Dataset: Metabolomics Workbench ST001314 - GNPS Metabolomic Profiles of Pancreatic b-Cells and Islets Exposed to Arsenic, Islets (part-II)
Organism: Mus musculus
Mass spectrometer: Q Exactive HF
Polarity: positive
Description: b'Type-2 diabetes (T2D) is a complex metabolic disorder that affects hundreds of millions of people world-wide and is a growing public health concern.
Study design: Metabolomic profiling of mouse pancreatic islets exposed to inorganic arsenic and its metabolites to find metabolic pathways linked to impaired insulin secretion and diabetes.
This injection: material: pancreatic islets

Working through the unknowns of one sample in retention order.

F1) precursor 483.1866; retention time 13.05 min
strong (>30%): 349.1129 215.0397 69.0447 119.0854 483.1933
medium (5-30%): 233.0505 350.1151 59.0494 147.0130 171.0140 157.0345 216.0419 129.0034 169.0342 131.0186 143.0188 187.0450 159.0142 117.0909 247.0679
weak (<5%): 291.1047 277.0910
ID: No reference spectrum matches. No formula scored well.

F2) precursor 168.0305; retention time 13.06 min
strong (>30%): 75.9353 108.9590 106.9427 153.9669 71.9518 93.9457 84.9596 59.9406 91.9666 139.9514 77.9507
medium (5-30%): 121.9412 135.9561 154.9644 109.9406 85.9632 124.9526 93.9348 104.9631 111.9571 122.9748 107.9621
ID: Likely inorganic or metal-containing ion.

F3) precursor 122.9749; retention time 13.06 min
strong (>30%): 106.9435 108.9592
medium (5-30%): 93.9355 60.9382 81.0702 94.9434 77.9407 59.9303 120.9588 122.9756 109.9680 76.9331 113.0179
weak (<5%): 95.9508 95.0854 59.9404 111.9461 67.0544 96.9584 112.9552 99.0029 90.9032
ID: Likely inorganic or metal-containing ion.

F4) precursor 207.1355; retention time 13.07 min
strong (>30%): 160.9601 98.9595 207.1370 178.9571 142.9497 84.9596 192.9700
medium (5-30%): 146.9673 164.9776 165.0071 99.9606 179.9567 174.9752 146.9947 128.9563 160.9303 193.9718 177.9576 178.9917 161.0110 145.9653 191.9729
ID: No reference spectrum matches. No formula scored well.

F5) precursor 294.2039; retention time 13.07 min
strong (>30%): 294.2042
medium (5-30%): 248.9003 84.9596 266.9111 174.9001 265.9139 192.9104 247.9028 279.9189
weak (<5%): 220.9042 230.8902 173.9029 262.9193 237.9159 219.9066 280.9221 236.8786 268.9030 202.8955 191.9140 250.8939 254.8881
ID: The ion is C15H29NNaO3+. Another ion of the same compound would help confirm this.

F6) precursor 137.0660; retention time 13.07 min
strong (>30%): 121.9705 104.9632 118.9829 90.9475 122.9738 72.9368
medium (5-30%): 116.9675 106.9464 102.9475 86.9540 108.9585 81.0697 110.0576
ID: Likely inorganic or metal-containing ion.

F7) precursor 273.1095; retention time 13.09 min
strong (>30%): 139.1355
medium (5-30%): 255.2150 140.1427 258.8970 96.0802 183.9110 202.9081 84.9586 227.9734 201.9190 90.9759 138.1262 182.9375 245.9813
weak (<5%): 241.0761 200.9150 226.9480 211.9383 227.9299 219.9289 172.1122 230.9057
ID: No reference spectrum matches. No formula scored well.

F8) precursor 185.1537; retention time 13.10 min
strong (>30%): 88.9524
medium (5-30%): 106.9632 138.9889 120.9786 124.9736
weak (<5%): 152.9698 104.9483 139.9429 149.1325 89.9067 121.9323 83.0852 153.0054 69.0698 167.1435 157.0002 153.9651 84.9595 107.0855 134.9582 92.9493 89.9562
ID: Ion formula probably C11H21O2+. Much of the strong signal is not assigned to this ion.

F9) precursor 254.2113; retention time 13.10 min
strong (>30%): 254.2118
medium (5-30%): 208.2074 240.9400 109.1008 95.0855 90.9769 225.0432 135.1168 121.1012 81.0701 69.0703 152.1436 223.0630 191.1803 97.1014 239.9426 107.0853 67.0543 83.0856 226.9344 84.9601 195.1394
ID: The ion is C15H28NO2+.
Assigned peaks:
- 67.0543 C5H7+
- 69.0703 C5H9+
- 81.0701 C6H9+
- 83.0856 C6H11+
- 95.0855 C7H11+
- 97.1014 C7H13+
- 107.0853 C8H11+
- 109.1008 C8H13+
- 121.1012 C9H13+
- 135.1168 C10H15+
- 152.1436 C10H18N+
- 254.2118 C15H28NO2+ precursor

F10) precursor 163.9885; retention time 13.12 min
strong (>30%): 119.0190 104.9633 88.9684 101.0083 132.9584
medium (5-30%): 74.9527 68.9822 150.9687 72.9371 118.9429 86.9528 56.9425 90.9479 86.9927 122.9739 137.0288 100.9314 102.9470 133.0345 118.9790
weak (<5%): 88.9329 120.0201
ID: Likely inorganic or metal-containing ion.

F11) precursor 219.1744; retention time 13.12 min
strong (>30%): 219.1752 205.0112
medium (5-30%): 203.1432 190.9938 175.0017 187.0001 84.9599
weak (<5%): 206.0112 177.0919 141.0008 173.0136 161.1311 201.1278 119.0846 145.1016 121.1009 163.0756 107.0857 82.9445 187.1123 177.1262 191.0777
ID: Ion formula probably C15H23O+.

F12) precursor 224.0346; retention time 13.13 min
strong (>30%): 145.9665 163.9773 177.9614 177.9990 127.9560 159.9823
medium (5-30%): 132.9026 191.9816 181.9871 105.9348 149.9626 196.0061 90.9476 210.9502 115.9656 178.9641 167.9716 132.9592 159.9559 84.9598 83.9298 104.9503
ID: Likely inorganic or metal-containing ion.

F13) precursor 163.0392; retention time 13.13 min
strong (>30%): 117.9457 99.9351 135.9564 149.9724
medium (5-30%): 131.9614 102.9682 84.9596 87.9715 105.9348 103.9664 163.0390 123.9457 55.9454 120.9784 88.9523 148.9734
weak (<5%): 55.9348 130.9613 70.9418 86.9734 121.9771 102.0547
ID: Likely inorganic or metal-containing ion.

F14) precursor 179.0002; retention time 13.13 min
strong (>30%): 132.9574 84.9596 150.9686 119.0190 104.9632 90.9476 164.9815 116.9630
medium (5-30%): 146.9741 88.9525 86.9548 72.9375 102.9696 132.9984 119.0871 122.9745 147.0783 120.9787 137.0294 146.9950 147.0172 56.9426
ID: Likely inorganic or metal-containing ion.

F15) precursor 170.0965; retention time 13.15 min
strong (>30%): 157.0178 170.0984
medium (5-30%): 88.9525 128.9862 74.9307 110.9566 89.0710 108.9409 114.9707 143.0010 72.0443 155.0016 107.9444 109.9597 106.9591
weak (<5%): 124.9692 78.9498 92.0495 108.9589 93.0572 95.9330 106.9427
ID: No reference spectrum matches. No formula scored well.
